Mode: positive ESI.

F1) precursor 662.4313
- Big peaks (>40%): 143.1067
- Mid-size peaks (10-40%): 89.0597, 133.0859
Likely CCCCCC(=O)OCCOCCOCCOCCOCCOCCOCCOCCOCCOCCOCCOCCO (C30H60O14, [M+NH4]+). Class: Fatty Acyls. Retention 278 s.
Peaks: m/z 143.1067 C8H15O2+ (piece *CCOC(=O)CCCCC); m/z 89.0597 C4H9O2+ (piece *CCOCCO)
Chance of each structure for C30H60O14 [M+NH4]+: CCCCCC(=O)OCCOCCOCCOCCOCCOCCOCCOCCOCCOCCOCCOCCO (0.74); something else (0.26)

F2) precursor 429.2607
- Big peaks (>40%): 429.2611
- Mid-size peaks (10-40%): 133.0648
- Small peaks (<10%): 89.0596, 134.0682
Tentatively 3-alpha-7-beta-12-keto, CC(CCC(=O)O)C1CCC2C3C(O)CC4CC(O)CCC4(C)C3CC(=O)C12C or a related isomer (C24H38O5, [M+Na]+). Another ion of the same compound would help confirm this. Retention 279 s.
Peaks: m/z 429.2611 C24H38NaO5+ precursor; m/z 133.0648 C9H9O+

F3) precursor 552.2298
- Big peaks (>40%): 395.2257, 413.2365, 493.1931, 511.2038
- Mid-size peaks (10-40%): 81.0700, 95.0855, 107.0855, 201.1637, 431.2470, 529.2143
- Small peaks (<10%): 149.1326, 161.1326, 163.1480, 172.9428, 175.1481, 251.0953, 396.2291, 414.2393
Fragments with one fitting formula: 163.1480 C12H19+, 161.1326 C12H17+, 149.1326 C11H17+, 107.0855 C8H11+, 95.0855 C7H11+, 81.0700 C6H9+. Formula: undetermined. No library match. Retention 280 s.

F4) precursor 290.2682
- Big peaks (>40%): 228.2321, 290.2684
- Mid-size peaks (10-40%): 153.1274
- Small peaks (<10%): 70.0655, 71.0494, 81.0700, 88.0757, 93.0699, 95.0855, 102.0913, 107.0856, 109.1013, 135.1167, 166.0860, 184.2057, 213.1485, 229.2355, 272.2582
[M+H]+ of C16H35NO3; probably 2-[decyl-[2-(2-hydroxyethoxy)ethyl]amino]ethanol, CCCCCCCCCCN(CCO)CCOCCO or a near isomer. Retention 279 s.
Peaks: m/z 290.2684 C16H36NO3+ precursor; m/z 272.2582 C16H34NO2+ (loss of H2O); m/z 228.2321 C14H30NO+ (loss of C2H6O2); m/z 184.2057 C12H26N+ (loss of C4H10O3); m/z 153.1274 C10H17O+ (loss of C6H19NO2); m/z 135.1167 C10H15+ (loss of C6H21NO3); m/z 109.1013 C8H13+ (loss of C8H23NO3); m/z 107.0856 C8H11+ (loss of C8H25NO3); m/z 102.0913 C5H12NO+ (loss of C11H24O2); m/z 95.0855 C7H11+ (loss of C9H25NO3); m/z 93.0699 C7H9+ (loss of C9H27NO3); m/z 88.0757 C4H10NO+; m/z 81.0700 C6H9+; m/z 71.0494 C4H7O+; m/z 70.0655 C4H8N+
Chance of each structure for C16H35NO3 [M+H]+: 2-[decyl-[2-(2-hydroxyethoxy)ethyl]amino]ethanol, CCCCCCCCCCN(CCO)CCOCCO (0.72); something else (0.28)

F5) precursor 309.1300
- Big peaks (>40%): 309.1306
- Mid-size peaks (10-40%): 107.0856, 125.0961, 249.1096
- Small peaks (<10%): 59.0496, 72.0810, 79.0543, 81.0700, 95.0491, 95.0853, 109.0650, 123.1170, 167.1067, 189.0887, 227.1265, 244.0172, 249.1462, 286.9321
Tentative composition C14H22NaO6+. A better scan would help confirm this. Retention 283 s.
Peaks: m/z 309.1306 C14H22NaO6+ precursor; m/z 249.1096 C12H18NaO4+ (loss of C2H4O2); m/z 189.0887 C10H14NaO2+ (loss of C4H8O4); m/z 167.1067 C10H15O2+ (loss of C4H7NaO4); m/z 125.0961 C8H13O+ (loss of C6H9NaO5); m/z 123.1170 C9H15+ (loss of C5H7NaO6); m/z 109.0650 C7H9O+; m/z 107.0856 C8H11+; m/z 95.0853 C7H11+; m/z 95.0491 C6H7O+; m/z 81.0700 C6H9+; m/z 79.0543 C6H7+; m/z 59.0496 C3H7O+

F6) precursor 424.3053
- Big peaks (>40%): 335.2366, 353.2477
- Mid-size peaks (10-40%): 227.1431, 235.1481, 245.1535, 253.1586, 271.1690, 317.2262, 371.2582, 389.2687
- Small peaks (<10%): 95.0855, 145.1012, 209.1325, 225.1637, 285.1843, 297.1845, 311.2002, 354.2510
Tentatively 7-Ketodeoxycholic acid, CC(CCC(=O)O)C1CCC2C3C(=O)CC4CC(O)CCC4(C)C3CC(O)C12C (C24H38O5, [M+NH4]+). Class: Steroids and steroid derivatives. Retention 276 s.
Peaks: m/z 389.2687 C24H37O4+ (loss of H2O + NH3); m/z 371.2582 C24H35O3+ (loss of 2 H2O + NH3); m/z 353.2477 C24H33O2+ (loss of H9NO3); m/z 335.2366 C24H31O+ (loss of H11NO4); m/z 311.2002 C21H27O2+ (loss of C3H15NO3); m/z 227.1431 C16H19O+ (loss of C8H23NO4); m/z 225.1637 C17H21+ (loss of C7H21NO5); m/z 209.1325 C16H17+; m/z 145.1012 C11H13+; m/z 95.0855 C7H11+
Chance of each structure for C24H38O5 [M+NH4]+: 7-Ketodeoxycholic acid, CC(CCC(=O)O)C1CCC2C3C(=O)CC4CC(O)CCC4(C)C3CC(O)C12C (0.67); something else (0.33)

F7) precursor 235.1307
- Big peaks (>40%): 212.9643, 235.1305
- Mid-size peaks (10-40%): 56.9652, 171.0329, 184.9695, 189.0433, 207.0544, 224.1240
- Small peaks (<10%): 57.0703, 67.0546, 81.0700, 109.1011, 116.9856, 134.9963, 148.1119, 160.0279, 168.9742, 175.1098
Tentative composition C12H20NaO3+. Retention 284 s.

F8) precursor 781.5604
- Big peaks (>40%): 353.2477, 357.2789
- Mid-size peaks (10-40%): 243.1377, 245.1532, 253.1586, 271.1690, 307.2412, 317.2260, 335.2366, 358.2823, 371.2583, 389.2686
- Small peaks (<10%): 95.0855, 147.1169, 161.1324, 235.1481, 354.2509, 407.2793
Tentative composition C48H77O8+. Class: Steroids and steroid derivatives. Retention 277 s.
Peaks: m/z 407.2793 C24H39O5+; m/z 389.2686 C24H37O4+; m/z 371.2583 C24H35O3+; m/z 357.2789 C24H37O2+; m/z 353.2477 C24H33O2+; m/z 335.2366 C24H31O+; m/z 317.2260 C24H29+; m/z 307.2412 C23H31+; m/z 271.1690 C18H23O2+; m/z 253.1586 C18H21O+; m/z 245.1532 C16H21O2+; m/z 243.1377 C16H19O2+; m/z 235.1481 C18H19+; m/z 161.1324 C12H17+; m/z 147.1169 C11H15+; m/z 95.0855 C7H11+

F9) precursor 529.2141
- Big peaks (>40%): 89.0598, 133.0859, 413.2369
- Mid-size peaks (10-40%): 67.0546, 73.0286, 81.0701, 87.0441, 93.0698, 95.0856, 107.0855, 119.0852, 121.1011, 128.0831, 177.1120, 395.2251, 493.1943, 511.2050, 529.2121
Precursor loses H2O to 511.2050, 2 H2O to 493.1943. Fragments with one fitting formula: 121.1011 C9H13+, 119.0852 C9H11+, 107.0855 C8H11+, 95.0856 C7H11+, 93.0698 C7H9+, 89.0598 C4H9O2+, 87.0441 C4H7O2+, 81.0701 C6H9+, 73.0286 C3H5O2+, 67.0546 C5H7+. Formula: undetermined. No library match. Retention 282 s.

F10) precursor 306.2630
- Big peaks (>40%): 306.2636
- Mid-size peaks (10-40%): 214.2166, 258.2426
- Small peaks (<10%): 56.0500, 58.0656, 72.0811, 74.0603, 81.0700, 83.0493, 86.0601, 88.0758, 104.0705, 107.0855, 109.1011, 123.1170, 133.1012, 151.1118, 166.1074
Tentative composition C16H36NO4+. A better scan would help confirm this. Retention 281 s.
Peaks: m/z 306.2636 C16H36NO4+ precursor; m/z 258.2426 C15H32NO2+ (loss of CH4O2); m/z 214.2166 C13H28NO+ (loss of C3H8O3); m/z 166.1074 C6H16NO4+ (loss of C10H20); m/z 151.1118 C10H15O+ (loss of C6H21NO3); m/z 123.1170 C9H15+ (loss of C7H21NO4); m/z 109.1011 C8H13+ (loss of C8H23NO4); m/z 107.0855 C8H11+ (loss of C8H25NO4); m/z 104.0705 C4H10NO2+; m/z 88.0758 C4H10NO+; m/z 86.0601 C4H8NO+; m/z 83.0493 C5H7O+; m/z 81.0700 C6H9+; m/z 74.0603 C3H8NO+; m/z 72.0811 C4H10N+; m/z 58.0656 C3H8N+; m/z 56.0500 C3H6N+
Chance of each structure for C16H35NO4 [M+H]+: 3-[decyl(2,3-dihydroxypropyl)amino]propane-1,2-diol, CCCCCCCCCCN(CC(O)CO)CC(O)CO (0.06); CCCCCCCCCC[N+]([O-])(CCO)CCOCCO (in silico) (0.04); something else (0.90)

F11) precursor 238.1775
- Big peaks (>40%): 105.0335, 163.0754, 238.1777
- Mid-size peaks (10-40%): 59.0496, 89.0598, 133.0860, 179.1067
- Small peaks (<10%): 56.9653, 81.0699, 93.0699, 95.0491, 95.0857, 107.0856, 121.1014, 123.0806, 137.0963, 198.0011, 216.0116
Tentative composition C12H25NNaO2+. Another ion of the same compound would help confirm this. Retention 284 s.

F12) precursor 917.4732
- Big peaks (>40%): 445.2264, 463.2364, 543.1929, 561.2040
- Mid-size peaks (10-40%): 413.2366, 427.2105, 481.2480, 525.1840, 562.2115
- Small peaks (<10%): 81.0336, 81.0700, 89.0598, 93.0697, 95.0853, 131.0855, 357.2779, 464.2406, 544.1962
Fragments with one fitting formula: 131.0855 C10H11+, 95.0853 C7H11+, 93.0697 C7H9+, 89.0598 C4H9O2+, 81.0700 C6H9+, 81.0336 C5H5O+. Formula: undetermined. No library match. Retention 279 s.

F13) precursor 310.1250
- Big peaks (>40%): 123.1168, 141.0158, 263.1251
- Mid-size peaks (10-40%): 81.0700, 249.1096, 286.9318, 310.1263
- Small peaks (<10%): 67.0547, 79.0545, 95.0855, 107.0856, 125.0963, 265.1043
Fragments with one fitting formula: 125.0963 C8H13O+, 123.1168 C9H15+, 107.0856 C8H11+, 95.0855 C7H11+, 81.0700 C6H9+. Formula: undetermined. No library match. Retention 282 s.

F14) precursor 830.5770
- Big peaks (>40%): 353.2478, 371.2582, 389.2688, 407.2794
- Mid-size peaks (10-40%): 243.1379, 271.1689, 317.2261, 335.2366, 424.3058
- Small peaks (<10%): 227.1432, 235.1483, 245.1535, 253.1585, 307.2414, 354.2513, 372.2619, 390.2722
Tentatively CC(CCC(=O)O)C1CCC2C3C(=O)C(O)C4CC(O)CCC4(C)C3CCC12C or a related isomer (C24H38O5, [2M+NH4]+). Class: Steroids and steroid derivatives. Another ion of the same compound would help confirm this. Retention 277 s.
Peaks: m/z 424.3058 C24H42NO5+; m/z 407.2794 C24H39O5+; m/z 389.2688 C24H37O4+; m/z 371.2582 C24H35O3+; m/z 353.2478 C24H33O2+; m/z 335.2366 C24H31O+; m/z 317.2261 C24H29+; m/z 307.2414 C23H31+; m/z 271.1689 C18H23O2+; m/z 253.1585 C18H21O+; m/z 245.1535 C16H21O2+; m/z 243.1379 C16H19O2+; m/z 235.1483 C18H19+; m/z 227.1432 C16H19O+

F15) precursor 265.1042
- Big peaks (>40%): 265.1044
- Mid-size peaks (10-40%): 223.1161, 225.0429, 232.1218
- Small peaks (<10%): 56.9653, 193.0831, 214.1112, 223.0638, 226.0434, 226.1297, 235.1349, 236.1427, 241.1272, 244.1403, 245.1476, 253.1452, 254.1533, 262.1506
Ion formula C12H18NaO5+; adduct and structure open. A better scan would help confirm this. Retention 281 s.

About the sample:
Species: Homo sapiens
Mass spectrometer: Q Exactive
Study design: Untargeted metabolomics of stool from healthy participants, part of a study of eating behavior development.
Sample metadata: extract: ethanol-water (9:1); clinical group: healthy; method: C18 RP-UHPLC, Q Exactive, positive mode; material: stool
Project: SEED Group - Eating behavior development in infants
